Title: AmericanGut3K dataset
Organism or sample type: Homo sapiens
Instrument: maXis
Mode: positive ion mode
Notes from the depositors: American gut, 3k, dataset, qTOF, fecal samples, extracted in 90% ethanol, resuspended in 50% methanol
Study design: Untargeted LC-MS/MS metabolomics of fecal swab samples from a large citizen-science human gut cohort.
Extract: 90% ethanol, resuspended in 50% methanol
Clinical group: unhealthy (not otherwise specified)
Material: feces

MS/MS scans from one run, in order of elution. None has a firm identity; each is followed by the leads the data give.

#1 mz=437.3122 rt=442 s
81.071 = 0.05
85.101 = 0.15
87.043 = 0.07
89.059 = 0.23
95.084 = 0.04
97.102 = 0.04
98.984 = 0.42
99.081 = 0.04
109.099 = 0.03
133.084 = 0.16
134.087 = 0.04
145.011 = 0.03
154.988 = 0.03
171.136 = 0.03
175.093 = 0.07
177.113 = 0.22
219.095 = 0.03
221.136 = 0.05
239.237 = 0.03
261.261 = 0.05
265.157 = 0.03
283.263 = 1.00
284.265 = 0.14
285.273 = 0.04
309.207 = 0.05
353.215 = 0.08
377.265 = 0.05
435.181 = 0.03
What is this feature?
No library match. No formula scored well. Fragments with one fitting formula: 89.059 C4H9O2+, 85.101 C6H13+. Commonly read as 89.059 (polyethylene glycol unit), though other structures fit.

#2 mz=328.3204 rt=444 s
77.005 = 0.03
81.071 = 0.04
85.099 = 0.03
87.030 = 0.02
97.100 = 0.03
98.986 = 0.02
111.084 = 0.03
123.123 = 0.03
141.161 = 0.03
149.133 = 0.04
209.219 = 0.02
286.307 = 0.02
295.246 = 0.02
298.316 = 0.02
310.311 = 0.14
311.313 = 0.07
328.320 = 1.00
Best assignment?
Likely formula C20H41NO2 ([M+H]+, ion C20H42NO2+).

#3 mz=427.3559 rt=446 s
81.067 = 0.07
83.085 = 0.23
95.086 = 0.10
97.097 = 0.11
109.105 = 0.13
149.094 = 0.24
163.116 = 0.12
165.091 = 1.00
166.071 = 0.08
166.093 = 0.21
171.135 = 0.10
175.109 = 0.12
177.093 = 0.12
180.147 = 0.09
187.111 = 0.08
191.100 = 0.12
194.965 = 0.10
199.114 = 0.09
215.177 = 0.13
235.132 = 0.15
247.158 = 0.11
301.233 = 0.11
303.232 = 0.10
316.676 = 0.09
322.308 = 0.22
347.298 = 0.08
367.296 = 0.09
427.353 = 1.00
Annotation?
Likely formula C29H46O2 ([M+H]+, ion C29H47O2+).

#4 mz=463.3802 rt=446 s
149.093 = 0.07
165.090 = 0.59 "C10H13O2+"
166.096 = 0.12
177.087 = 0.06
189.088 = 0.11
191.109 = 0.10
192.112 = 0.07
205.123 = 0.17 "C13H17O2+"
207.029 = 0.08
207.142 = 0.08
223.070 = 0.06
229.120 = 0.09
232.155 = 0.06
255.224 = 0.06
256.255 = 0.09
270.287 = 0.06
281.050 = 0.06
283.272 = 0.08
285.000 = 0.06
304.252 = 0.06
371.232 = 0.06
371.344 = 0.06
395.721 = 0.07
427.354 = 1.00 "C29H47O2+ (2 H2O lost)"
428.359 = 0.21
445.374 = 0.07
459.289 = 0.06
461.372 = 0.07
Identity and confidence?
The ion is C29H51O4+. A better scan would help confirm this. Estimated probability 0.94.

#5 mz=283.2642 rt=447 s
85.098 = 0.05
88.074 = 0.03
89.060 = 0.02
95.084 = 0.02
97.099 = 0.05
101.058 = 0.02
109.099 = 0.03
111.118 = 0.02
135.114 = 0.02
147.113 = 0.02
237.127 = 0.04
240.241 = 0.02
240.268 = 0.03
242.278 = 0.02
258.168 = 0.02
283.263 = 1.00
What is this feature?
Best ion formula, uncertain: C18H35O2+. May be an in-source fragment.

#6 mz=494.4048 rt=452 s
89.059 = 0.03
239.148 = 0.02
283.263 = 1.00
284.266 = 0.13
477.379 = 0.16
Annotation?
The ion is C26H56NO7+. Some main peaks are unassigned, so the spectrum may be mixed.

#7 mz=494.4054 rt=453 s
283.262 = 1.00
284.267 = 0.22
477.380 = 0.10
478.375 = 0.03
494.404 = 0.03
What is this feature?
The ion is C26H56NO7+. Some main peaks are unassigned, so the spectrum may be mixed.

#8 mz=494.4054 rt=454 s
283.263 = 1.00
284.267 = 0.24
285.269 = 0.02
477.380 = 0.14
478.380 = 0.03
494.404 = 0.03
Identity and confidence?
The ion is C26H56NO7+. Some main peaks are unassigned, so the spectrum may be mixed.

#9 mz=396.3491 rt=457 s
79.053 = 0.02
81.066 = 0.02
86.095 = 0.57 "C5H12N+"
87.099 = 0.07
121.103 = 0.04
125.128 = 0.02
132.102 = 1.00 "C6H14NO2+"
133.105 = 0.05
135.113 = 0.04
265.255 = 0.04
350.344 = 0.04
351.340 = 0.03
357.290 = 0.02
378.332 = 0.03
394.365 = 0.03
396.346 = 0.27 "C24H46NO3+ (precursor)"
Best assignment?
Likely the lipid FA 18:1 amide of leucine (C24H45NO3, [M+H]+). A better scan would help confirm this. Estimated probability 0.84.

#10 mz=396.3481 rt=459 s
81.070 = 0.02
86.095 = 0.40 "C5H12N+"
87.100 = 0.10
95.086 = 0.02
109.098 = 0.03
132.101 = 1.00 "C6H14NO2+"
133.106 = 0.04
165.175 = 0.03
265.247 = 0.03
315.085 = 0.02
350.338 = 0.06
351.279 = 0.02
351.341 = 0.03
378.336 = 0.08 "C24H44NO2+ (H2O lost)"
394.348 = 0.02
396.345 = 0.31 "C24H46NO3+ (precursor)"
Which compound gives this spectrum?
Likely formula C24H45NO3 ([M+H]+, ion C24H46NO3+). Likely class: Carboxylic acids and derivatives. Estimated probability 0.98.

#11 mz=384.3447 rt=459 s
83.087 = 0.06
85.097 = 0.07
86.062 = 0.09
111.114 = 0.09
125.094 = 0.10
126.027 = 0.10
128.102 = 0.11
142.118 = 0.08
167.146 = 0.10
209.194 = 0.07
219.208 = 0.10
237.027 = 0.06
237.197 = 0.07
251.238 = 0.07
254.241 = 0.07
261.246 = 0.10
263.276 = 0.06
268.262 = 0.10 "C17H34NO+"
283.286 = 0.07
296.294 = 0.08 "C19H38NO+ (C4H8O2 lost)"
303.310 = 0.09
321.318 = 0.20
323.136 = 0.10
323.252 = 0.07
338.340 = 1.00 "C22H44NO+ (CH2O2 lost)"
339.310 = 0.06
339.341 = 0.10
349.328 = 0.05
Best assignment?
Likely formula C23H45NO3 ([M+H]+, ion C23H46NO3+). A better scan would help confirm this. Estimated probability 0.75.

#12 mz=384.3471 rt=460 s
85.099 = 0.08
86.060 = 0.06 "C4H8NO+"
97.098 = 0.06
109.098 = 0.13
121.107 = 0.06
128.107 = 0.05 "C7H14NO+"
135.122 = 0.07
140.150 = 0.05
149.133 = 0.15 "C11H17+"
161.052 = 0.06
163.146 = 0.07
170.153 = 0.09 "C10H20NO+"
197.988 = 0.05
199.187 = 0.05
203.083 = 0.05
212.214 = 0.05
240.230 = 0.05
296.332 = 0.10 "C20H42N+ (C3H4O3 lost)"
303.301 = 0.09
304.306 = 0.13
321.314 = 0.16 "C22H41O+ (CH5NO2 lost)"
322.317 = 0.05
337.805 = 0.05
338.273 = 0.05
338.342 = 1.00 "C22H44NO+ (CH2O2 lost)"
338.396 = 0.07
339.344 = 0.28
344.345 = 0.05
Which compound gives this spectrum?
Likely formula C23H45NO3 ([M+H]+, ion C23H46NO3+). Estimated probability 0.72.

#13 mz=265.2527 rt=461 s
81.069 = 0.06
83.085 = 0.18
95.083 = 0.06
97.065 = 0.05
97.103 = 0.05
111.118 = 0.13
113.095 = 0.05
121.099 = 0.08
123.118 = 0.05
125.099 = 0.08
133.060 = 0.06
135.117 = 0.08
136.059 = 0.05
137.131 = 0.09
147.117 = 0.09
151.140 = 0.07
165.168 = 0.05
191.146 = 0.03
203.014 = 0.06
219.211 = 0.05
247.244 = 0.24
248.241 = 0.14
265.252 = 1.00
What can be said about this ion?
The ion is C18H33O+.

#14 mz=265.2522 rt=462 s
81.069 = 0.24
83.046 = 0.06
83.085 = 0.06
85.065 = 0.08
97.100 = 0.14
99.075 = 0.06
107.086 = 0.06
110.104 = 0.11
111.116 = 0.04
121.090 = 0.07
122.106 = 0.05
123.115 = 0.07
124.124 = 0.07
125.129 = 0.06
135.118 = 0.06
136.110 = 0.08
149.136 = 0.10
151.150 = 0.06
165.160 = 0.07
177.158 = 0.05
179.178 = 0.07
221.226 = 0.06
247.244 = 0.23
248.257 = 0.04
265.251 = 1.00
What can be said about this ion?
The ion is C18H33O+.

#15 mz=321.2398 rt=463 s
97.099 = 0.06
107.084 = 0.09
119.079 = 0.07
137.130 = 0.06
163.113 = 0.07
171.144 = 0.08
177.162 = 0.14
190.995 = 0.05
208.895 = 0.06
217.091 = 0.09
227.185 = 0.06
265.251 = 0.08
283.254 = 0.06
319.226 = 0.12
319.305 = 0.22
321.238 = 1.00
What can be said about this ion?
Best ion formula, uncertain: C18H34NaO3+. Another ion of the same compound would help confirm this.
